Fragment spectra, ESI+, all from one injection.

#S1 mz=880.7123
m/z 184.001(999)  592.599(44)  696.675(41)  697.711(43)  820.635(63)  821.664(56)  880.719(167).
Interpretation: Likely the lipid PC O-44:4 (C52H98NO7P, [M+H]+). A better scan would help confirm this. Elutes at 24.3 min.
Peak formulas, by exact mass: m/z 184.001 C3H7NO6P+ | m/z 880.719 C52H99NO7P+ precursor

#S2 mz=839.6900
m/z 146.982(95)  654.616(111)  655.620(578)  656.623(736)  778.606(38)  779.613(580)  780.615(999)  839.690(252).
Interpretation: Best ion formula, uncertain: C47H95N2NaO6P+. The selected precursor is its M+2 isotope peak. Elutes at 24.3 min.

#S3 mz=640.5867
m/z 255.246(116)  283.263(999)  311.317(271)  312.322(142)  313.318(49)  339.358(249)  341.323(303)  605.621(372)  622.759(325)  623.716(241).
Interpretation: Best ion formula, uncertain: C39H78NO5+. Elutes at 24.3 min.

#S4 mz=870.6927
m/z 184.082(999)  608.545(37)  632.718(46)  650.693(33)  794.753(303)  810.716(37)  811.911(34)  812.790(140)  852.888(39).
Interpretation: Best ion formula, uncertain: C50H97NO8P+. Elutes at 24.4 min.

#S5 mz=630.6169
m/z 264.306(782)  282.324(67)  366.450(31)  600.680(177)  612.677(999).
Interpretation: The ion is C42H80NO2+. A better scan would help confirm this. Much of the strong signal is not assigned to this ion. Elutes at 24.4 min.

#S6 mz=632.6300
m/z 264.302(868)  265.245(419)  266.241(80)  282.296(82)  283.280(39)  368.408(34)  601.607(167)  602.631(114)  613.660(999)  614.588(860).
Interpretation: Reads as inorganic or metal-containing ion. A better scan would help confirm this. Elutes at 24.4 min.

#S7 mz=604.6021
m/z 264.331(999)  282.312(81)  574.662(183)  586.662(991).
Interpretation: Best ion formula, uncertain: C40H78NO2+. A better scan would help confirm this. Much of the strong signal is not assigned to this ion. Elutes at 24.5 min.

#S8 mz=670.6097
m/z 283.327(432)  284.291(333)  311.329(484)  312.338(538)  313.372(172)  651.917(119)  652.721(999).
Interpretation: The ion is C42H81NNaO3+. This ion alone may not settle the call. Elutes at 24.5 min.

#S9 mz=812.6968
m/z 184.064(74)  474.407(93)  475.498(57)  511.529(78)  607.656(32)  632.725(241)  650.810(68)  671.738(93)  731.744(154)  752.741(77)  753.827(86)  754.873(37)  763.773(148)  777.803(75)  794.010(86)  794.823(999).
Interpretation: The ion is C48H94NO8+. A better scan would help confirm this. Much of the strong signal is not assigned to this ion. Elutes at 24.6 min.

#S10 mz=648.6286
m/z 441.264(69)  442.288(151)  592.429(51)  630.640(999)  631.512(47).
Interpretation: Best ion formula, uncertain: C42H82NO3+. A better scan would help confirm this. Much of the strong signal is not assigned to this ion. Elutes at 24.6 min.

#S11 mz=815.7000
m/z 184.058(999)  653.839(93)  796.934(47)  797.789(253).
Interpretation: Best ion formula, uncertain: C47H96N2O6P+. A better scan would help confirm this. Much of the strong signal is not assigned to this ion. Elutes at 24.7 min.

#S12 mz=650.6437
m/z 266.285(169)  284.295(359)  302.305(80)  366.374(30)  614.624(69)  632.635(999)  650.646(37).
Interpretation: A weak lead: Cer 42:1;O2, C42H83NO3, [M+H]+. Elutes at 24.7 min.
Peak formulas, by exact mass: m/z 266.285 C18H36N+ | m/z 284.295 C18H38NO+ | m/z 302.305 C18H40NO2+ | m/z 614.624 C42H80NO+ | m/z 632.635 C42H82NO2+ | m/z 650.646 C42H84NO3+ precursor

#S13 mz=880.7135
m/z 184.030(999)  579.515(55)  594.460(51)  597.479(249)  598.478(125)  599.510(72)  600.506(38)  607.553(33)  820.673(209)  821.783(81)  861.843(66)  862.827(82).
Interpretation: Best ion formula, uncertain: C52H99NO7P+. A better scan would help confirm this. Elutes at 24.8 min.
Peak formulas, by exact mass: m/z 820.673 C50H93O6P+•

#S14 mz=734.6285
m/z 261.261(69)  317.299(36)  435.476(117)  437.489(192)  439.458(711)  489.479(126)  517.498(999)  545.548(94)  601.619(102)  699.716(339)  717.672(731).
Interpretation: The ion is C45H84NO6+. A better scan would help confirm this. Elutes at 24.8 min.

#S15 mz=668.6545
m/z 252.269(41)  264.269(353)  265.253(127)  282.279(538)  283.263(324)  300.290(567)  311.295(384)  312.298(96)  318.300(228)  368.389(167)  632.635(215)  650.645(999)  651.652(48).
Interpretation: Likely the lipid Cer 42:0;O3 (C42H85NO4, [M+H]+). Elutes at 24.8 min.
Peak formulas, by exact mass: m/z 252.269 C17H34N+ | m/z 264.269 C18H34N+ | m/z 265.253 C18H33O+ | m/z 282.279 C18H36NO+ | m/z 283.263 C18H35O2+ | m/z 300.290 C18H38NO2+ | m/z 311.295 C20H39O2+ | m/z 318.300 C18H40NO3+ | m/z 368.389 C24H50NO+ | m/z 632.635 C42H82NO2+ | m/z 650.645 C42H84NO3+

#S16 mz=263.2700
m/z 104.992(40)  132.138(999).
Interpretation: Best ion formula, uncertain: C14H35N2O2+. Elutes at 24.8 min.
Peak formulas, by exact mass: m/z 132.138 C7H18NO+

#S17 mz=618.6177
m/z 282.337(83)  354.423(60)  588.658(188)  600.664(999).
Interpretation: Reads as inorganic or metal-containing ion. Elutes at 24.9 min.

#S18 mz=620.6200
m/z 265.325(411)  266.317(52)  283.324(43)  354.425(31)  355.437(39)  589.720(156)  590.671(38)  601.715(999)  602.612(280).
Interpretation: Reads as inorganic or metal-containing ion. A better scan would help confirm this. Elutes at 24.9 min.

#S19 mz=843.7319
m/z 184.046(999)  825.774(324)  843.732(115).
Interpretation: Best ion formula, uncertain: C49H100N2O6P+. A better scan would help confirm this. Elutes at 25.0 min.

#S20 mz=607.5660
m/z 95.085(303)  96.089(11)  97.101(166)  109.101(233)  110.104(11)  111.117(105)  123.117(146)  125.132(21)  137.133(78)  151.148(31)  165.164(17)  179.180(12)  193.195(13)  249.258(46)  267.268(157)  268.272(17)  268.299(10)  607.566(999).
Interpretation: The ion is C39H75O4+. Likely class: Glycerolipids. Elutes at 25.0 min.
Peak formulas, by exact mass: m/z 95.085 C7H11+ | m/z 97.101 C7H13+ | m/z 109.101 C8H13+ | m/z 111.117 C8H15+ | m/z 123.117 C9H15+ | m/z 125.132 C9H17+ | m/z 137.133 C10H17+ | m/z 151.148 C11H19+ | m/z 165.164 C12H21+ | m/z 193.195 C14H25+ | m/z 249.258 C18H33+ | m/z 267.268 C18H35O+ | m/z 607.566 C39H75O4+ precursor

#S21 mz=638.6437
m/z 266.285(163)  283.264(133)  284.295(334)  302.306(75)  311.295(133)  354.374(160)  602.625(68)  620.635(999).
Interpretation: Likely the lipid Cer 41:0;O2 (C41H83NO3, [M+H]+). Elutes at 25.2 min.
Peak formulas, by exact mass: m/z 266.285 C18H36N+ | m/z 283.264 C18H35O2+ | m/z 284.295 C18H38NO+ | m/z 302.306 C18H40NO2+ | m/z 311.295 C20H39O2+ | m/z 354.374 C23H48NO+ | m/z 602.625 C41H80NO+ | m/z 620.635 C41H82NO2+

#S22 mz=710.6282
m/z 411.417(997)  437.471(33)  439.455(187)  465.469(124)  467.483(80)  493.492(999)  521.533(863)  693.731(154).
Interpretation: The ion is C43H84NO6+. A better scan would help confirm this. Elutes at 25.2 min.

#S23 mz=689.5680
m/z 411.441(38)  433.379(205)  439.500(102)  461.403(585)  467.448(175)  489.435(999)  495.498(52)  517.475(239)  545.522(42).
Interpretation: The ion is C41H78NaO6+. A better scan would help confirm this. Elutes at 25.2 min.

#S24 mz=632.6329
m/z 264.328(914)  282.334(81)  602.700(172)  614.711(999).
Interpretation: Best ion formula, uncertain: C42H82NO2+. A better scan would help confirm this. Much of the strong signal is not assigned to this ion. Elutes at 25.3 min.

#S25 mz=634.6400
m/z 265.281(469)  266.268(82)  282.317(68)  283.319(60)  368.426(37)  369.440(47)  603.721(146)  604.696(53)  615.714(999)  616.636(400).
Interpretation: The ion is C42H82NO2+. The selected precursor is its M+2 isotope peak. Elutes at 25.3 min.

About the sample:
Acquired on: LTQ Velos ETD
Method: LC-MS/MS lipidomics, positive mode
Run type: pooled QC
Dataset: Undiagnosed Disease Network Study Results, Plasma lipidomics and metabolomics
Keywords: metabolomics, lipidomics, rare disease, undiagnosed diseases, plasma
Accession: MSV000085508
